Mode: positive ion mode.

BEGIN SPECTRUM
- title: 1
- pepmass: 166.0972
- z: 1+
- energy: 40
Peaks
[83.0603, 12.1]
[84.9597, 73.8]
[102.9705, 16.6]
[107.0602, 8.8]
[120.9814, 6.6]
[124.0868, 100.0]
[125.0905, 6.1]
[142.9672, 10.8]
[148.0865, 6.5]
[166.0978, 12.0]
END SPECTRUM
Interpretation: Best ion formula, uncertain: C8H12N3O+. Eluted at 842 s.
Structure candidates for C8H11N3O [M+H]+, most likely first: N-(4,6-dimethylpyrimidin-2-yl)acetamide, CC(=O)Nc1nc(C)cc(C)n1 0.04; 1-(4,6-dimethyl-1,3,5-triazin-2-yl)propan-2-one, CC(=O)Cc1nc(C)nc(C)n1 0.03; N-(2,6-dimethylpyrimidin-4-yl)acetamide, CC(=O)Nc1cc(C)nc(C)n1 (in silico) 0.03; something else 0.90
Peak formulas, by exact mass: 83.0603: C4H7N2+ (C4H5NO lost); 107.0602: C6H7N2+ (C2H5NO lost); 124.0868: C6H10N3+ (C2H2O lost); 148.0865: C8H10N3+ (H2O lost); 166.0978: C8H12N3O+ precursor

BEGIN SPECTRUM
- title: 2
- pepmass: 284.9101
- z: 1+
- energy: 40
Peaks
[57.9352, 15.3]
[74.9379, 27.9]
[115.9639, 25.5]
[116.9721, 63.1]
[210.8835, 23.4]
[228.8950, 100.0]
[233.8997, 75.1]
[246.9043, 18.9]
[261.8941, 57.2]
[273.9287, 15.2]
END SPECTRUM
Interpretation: Reads as inorganic or metal-containing ion. Eluted at 843 s.

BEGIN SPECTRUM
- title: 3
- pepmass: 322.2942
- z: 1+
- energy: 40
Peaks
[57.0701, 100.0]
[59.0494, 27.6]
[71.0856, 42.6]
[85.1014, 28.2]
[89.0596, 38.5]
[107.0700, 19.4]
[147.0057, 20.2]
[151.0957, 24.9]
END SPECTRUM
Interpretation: Likely formula C17H36O4 ([M+NH4]+, ion C17H40NO4+). Class: Organooxygen compounds. Eluted at 837 s.
Structure candidates for C17H36O4 [M+NH4]+, most likely first: 2-[2-(2-undecoxyethoxy)ethoxy]ethanol, CCCCCCCCCCCOCCOCCOCCO 0.47; something else 0.53
Peak formulas, by exact mass: 57.0701: C4H9+; 59.0494: C3H7O+; 71.0856: C5H11+; 85.1014: C6H13+; 107.0700: C4H11O3+; 151.0957: C6H15O4+ (C11H25N lost)

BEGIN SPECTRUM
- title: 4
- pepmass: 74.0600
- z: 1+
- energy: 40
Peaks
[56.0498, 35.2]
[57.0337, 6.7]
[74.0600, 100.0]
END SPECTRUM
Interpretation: [M+H]+ of C3H7NO; best candidate, uncertain: Aminoacetone, CC(=O)CN. Eluted at 834 s.
Structure candidates for C3H7NO [M+H]+, most likely first: Aminoacetone, CC(=O)CN 0.52; something else 0.48
Peak formulas, by exact mass: 56.0498: C3H6N+ (H2O lost); 57.0337: C3H5O+ (NH3 lost); 74.0600: C3H8NO+ precursor

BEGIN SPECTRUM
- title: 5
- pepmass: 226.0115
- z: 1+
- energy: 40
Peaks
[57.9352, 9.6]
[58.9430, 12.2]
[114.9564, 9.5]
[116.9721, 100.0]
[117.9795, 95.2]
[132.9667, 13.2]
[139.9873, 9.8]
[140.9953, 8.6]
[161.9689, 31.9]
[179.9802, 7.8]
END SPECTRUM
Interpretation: Reads as inorganic or metal-containing ion. Eluted at 854 s.

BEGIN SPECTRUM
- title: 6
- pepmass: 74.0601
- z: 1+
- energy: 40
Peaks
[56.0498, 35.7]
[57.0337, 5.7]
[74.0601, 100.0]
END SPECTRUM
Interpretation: [M+H]+ of C3H7NO; best candidate, uncertain: Aminoacetone, CC(=O)CN. Eluted at 823 s.
Structure candidates for C3H7NO [M+H]+, most likely first: Aminoacetone, CC(=O)CN 0.52; something else 0.48
Peak formulas, by exact mass: 56.0498: C3H6N+ (H2O lost); 57.0337: C3H5O+ (NH3 lost); 74.0601: C3H8NO+ precursor

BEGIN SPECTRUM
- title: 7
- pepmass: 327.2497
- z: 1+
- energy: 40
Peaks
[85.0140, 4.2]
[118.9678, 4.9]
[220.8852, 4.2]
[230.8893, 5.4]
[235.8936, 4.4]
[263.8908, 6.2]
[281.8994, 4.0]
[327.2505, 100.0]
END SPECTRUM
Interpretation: Composition C17H36NaO4+; not identified further. Another ion of the same compound would help confirm this. Eluted at 852 s.

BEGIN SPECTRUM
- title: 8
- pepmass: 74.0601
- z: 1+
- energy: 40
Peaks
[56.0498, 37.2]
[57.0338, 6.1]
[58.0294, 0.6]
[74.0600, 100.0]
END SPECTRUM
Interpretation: Likely formula C3H7NO ([M+H]+, ion C3H8NO+). Eluted at 845 s.
Structure candidates for C3H7NO [M+H]+, most likely first: Aminoacetone, CC(=O)CN 0.27; Acetone oxime, CC(C)=NO 0.06; N-Methylacetamide, CNC(C)=O 0.03; 3-Aminopropanal, NCCC=O 0.03; something else 0.61
Peak formulas, by exact mass: 56.0498: C3H6N+ (H2O lost); 57.0338: C3H5O+ (NH3 lost); 74.0600: C3H8NO+ precursor

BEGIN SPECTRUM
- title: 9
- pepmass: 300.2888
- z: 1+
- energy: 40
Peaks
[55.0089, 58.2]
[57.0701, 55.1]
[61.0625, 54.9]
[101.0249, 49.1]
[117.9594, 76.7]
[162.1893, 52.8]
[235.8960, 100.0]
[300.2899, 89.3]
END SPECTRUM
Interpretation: Best ion formula, uncertain: C18H38NO2+. Some main peaks are unassigned, so the spectrum may be mixed. Eluted at 854 s.

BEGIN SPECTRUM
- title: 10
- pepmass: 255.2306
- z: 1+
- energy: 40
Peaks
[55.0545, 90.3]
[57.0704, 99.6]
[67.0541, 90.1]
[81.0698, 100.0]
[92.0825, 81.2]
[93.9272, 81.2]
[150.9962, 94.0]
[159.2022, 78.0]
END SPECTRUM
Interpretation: Best ion formula, uncertain: C16H31O2+. Eluted at 838 s.
Peak formulas, by exact mass: 55.0545: C4H7+; 57.0704: C4H9+ (C12H22O2 lost); 67.0541: C5H7+ (C11H24O2 lost); 81.0698: C6H9+ (C10H22O2 lost)

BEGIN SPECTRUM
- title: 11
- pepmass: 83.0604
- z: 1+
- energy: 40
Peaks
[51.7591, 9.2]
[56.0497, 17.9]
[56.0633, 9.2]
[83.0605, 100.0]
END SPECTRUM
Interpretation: Composition C4H7N2+; not identified further. This scan alone may not settle the call. Eluted at 833 s.

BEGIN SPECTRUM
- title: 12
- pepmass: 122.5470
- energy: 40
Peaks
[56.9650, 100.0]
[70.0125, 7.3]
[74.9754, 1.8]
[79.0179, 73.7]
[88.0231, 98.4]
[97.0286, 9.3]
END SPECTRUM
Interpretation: No confident formula. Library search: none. Eluted at 846 s.

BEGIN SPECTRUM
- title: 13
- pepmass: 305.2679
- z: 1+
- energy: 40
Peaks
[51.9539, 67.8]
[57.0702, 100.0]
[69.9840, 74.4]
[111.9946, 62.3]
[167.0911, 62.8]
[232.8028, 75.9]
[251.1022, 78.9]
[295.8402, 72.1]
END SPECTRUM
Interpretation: Composition C17H37O4+; not identified further. Another ion of the same compound would help confirm this. Some main peaks are unassigned, so the spectrum may be mixed. Eluted at 838 s.

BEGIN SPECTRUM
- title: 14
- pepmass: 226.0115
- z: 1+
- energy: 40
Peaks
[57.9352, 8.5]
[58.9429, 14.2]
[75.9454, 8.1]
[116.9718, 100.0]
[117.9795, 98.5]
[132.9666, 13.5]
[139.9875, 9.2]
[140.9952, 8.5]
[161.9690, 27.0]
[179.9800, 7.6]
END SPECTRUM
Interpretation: Reads as inorganic or metal-containing ion. Eluted at 833 s.

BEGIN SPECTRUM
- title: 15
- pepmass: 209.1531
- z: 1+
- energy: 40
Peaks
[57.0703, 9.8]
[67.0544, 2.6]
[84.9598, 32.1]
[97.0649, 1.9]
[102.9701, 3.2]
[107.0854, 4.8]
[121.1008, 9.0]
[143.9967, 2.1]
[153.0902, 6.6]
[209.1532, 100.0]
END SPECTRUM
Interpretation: Best ion formula, uncertain: C13H21O2+. Eluted at 834 s.

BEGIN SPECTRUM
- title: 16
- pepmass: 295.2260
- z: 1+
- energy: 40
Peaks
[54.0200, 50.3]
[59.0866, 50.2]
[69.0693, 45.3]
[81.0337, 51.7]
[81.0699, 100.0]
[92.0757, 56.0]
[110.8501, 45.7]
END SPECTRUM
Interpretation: Best ion formula, uncertain: C18H31O3+. Eluted at 848 s.

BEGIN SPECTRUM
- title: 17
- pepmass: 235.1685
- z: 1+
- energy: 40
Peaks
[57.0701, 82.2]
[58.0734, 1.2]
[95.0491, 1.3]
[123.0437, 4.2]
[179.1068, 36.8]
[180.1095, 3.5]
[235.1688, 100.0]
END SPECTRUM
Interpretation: [M+H]+ of C15H22O2, probably 3,5-Ditert-butyl-4-hydroxybenzaldehyde, CC(C)(C)c1cc(C=O)cc(C(C)(C)C)c1O. Eluted at 852 s.
Structure candidates for C15H22O2 [M+H]+, most likely first: 3,5-Ditert-butyl-4-hydroxybenzaldehyde, CC(C)(C)c1cc(C=O)cc(C(C)(C)C)c1O 0.82; 3,5-Di-tert-butylsalicylaldehyde, CC(C)(C)c1cc(C=O)c(O)c(C(C)(C)C)c1 0.06; something else 0.12
Peak formulas, by exact mass: 57.0701: C4H9+ (piece *C(C)(C)C); 123.0437: C7H7O2+ (C8H16 lost); 179.1068: C11H15O2+ (piece *c1cc(C=O)cc(C(C)(C)C)c1O); 235.1688: C15H23O2+ precursor

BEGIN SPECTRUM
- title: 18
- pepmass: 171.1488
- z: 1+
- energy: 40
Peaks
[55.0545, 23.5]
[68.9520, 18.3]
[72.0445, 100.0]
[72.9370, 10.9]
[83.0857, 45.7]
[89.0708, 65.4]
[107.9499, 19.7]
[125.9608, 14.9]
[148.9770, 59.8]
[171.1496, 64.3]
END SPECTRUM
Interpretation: [M+H]+ of C9H18N2O; best candidate, uncertain: 3-Cyclohexyl-1,1-dimethylurea, CN(C)C(=O)NC1CCCCC1. Eluted at 850 s.
Structure candidates for C9H18N2O [M+H]+, most likely first: 3-Cyclohexyl-1,1-dimethylurea, CN(C)C(=O)NC1CCCCC1 0.53; something else 0.47
Peak formulas, by exact mass: 55.0545: C4H7+ (C5H12N2O lost); 72.0445: C3H6NO+ (C6H13N lost); 83.0857: C6H11+ (C3H8N2O lost); 89.0708: C3H9N2O+ (C6H10 lost); 171.1496: C9H19N2O+ precursor

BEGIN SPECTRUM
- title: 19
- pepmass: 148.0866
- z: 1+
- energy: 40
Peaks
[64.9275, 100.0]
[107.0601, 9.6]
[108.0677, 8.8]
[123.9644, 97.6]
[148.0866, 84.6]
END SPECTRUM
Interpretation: Reads as inorganic or metal-containing ion. Eluted at 851 s.

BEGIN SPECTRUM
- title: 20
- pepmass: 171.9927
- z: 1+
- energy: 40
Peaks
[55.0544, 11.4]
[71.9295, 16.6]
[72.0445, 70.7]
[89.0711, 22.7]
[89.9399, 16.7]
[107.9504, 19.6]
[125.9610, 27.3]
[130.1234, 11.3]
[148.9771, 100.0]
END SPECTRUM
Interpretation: Probably not a sample metabolite as such: iron adduct ion, FeC4H8N2O2+. This scan alone may not settle the call. Eluted at 835 s.

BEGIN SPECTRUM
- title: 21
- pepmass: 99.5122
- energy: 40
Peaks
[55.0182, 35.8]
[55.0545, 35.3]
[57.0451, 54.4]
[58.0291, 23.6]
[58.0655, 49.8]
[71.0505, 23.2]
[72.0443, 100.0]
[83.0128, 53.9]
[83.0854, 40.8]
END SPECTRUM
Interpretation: No confident formula. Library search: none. Eluted at 828 s.

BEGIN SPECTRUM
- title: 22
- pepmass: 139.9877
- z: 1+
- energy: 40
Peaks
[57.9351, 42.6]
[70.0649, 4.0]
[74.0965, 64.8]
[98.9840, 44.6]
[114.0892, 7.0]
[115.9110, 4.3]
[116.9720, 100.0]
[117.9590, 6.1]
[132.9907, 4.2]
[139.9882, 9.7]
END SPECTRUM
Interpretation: Reads as inorganic or metal-containing ion. This scan alone may not settle the call. The spectrum may be mixed. Eluted at 845 s.

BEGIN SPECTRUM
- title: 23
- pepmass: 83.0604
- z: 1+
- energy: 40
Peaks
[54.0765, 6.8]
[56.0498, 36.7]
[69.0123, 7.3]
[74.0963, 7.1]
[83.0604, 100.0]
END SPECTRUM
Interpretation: Likely formula C4H6N2 ([M+H]+, ion C4H7N2+). Eluted at 844 s.
Structure candidates for C4H6N2 [M+H]+, most likely first: Fomepizole, Cc1cn[nH]c1 0.24; 1-Methylimidazole, Cn1ccnc1 0.09; 4-methylimidazole, Cc1cnc[nH]1 0.06; something else 0.61
Peak formulas, by exact mass: 56.0498: C3H6N+ (HCN lost); 83.0604: C4H7N2+ precursor

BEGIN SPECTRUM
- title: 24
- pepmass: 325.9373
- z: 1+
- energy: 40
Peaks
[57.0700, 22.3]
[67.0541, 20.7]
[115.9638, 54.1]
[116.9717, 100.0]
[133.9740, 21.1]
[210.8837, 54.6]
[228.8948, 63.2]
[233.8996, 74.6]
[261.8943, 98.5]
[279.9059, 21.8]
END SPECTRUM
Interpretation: Reads as inorganic or metal-containing ion. Eluted at 848 s.

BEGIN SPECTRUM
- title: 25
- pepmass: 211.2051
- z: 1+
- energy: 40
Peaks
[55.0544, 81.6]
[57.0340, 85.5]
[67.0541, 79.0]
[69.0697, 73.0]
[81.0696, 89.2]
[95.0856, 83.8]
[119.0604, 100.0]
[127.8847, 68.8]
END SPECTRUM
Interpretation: Composition C14H27O+; not identified further. Eluted at 824 s.
Structure candidates for C14H26O [M+H]+, most likely first: 1,13-Tetradecadien-3-one, C=CCCCCCCCCCC(=O)CC 0.21; 12-methyltridec-2-enal, CC(C)CCCCCCCCC=CC=O 0.10; something else 0.69
Peak formulas, by exact mass: 55.0544: C4H7+ (C10H20O lost); 57.0340: C3H5O+ (C11H22 lost); 67.0541: C5H7+ (C9H20O lost); 69.0697: C5H9+ (C9H18O lost); 81.0696: C6H9+ (C8H18O lost); 95.0856: C7H11+ (C7H16O lost)

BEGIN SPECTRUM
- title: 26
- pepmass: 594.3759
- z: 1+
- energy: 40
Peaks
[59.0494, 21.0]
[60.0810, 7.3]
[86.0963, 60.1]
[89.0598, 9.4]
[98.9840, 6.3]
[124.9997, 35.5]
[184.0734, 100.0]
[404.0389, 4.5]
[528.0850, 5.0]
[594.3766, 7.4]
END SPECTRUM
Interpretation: Likely the lipid PC 21:1;O (C29H57NO9P, [M]+). Eluted at 850 s.
Peak formulas, by exact mass: 59.0494: C3H7O+; 60.0810: C3H10N+; 86.0963: C5H12N+; 89.0598: C4H9O2+; 98.9840: H4O4P+; 124.9997: C2H6O4P+; 184.0734: C5H15NO4P+; 594.3766: C29H57NO9P+ precursor

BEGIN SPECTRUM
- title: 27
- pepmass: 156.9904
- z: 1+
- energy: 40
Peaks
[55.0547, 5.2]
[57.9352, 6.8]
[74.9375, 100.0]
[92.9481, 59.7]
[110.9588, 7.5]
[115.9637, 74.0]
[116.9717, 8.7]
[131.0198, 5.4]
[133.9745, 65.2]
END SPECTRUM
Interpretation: Reads as inorganic or metal-containing ion. Eluted at 841 s.

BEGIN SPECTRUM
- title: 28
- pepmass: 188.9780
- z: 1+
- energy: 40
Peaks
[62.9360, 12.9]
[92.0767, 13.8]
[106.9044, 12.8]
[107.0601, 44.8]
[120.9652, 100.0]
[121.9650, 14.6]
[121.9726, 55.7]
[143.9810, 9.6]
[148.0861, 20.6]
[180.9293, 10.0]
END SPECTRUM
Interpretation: Reads as inorganic or metal-containing ion. Eluted at 852 s.

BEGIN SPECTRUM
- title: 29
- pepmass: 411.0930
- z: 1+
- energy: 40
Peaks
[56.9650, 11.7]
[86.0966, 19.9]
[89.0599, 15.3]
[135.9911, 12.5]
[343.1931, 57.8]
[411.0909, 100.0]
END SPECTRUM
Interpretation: No confident formula. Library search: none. Eluted at 831 s.

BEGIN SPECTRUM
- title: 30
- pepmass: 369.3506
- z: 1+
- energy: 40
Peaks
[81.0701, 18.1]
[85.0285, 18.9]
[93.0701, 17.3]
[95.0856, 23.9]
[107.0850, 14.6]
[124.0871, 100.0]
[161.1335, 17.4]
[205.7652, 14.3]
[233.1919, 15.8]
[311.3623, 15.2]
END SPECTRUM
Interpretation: Composition C27H45+; not identified further. This scan alone may not settle the call. Some main peaks are unassigned, so the spectrum may be mixed. Eluted at 829 s.

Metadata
Organism: Canis lupus familiaris
MS platform: Thermo Q Exactive Orbitrap
Run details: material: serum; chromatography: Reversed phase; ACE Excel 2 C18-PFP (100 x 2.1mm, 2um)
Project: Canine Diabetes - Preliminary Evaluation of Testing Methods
